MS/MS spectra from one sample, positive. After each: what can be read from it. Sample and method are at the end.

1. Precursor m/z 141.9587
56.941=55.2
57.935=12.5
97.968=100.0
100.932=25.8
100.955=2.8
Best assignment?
Reads as inorganic or metal-containing ion. Eluted at 13.6 min.

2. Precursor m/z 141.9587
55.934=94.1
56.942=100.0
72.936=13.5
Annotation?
Reads as inorganic or metal-containing ion. Eluted at 13.6 min.

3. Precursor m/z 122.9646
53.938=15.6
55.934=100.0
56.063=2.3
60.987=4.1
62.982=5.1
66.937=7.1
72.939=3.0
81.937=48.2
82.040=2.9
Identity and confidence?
Reads as inorganic or metal-containing ion. Eluted at 13.6 min.

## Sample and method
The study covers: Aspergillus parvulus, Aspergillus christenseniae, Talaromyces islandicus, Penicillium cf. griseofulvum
MS platform: 6545 Q-TOF LC/MS
Study design: Screening of filamentous fungi for production of quinones (toluquinone, terreic acid, anthraquinones) on several agar and liquid media. Extracts of colonies, agar or supernatant were analysed by UHPLC-DAD-QTOF MS to see which strains and media yield the quinones.
Project: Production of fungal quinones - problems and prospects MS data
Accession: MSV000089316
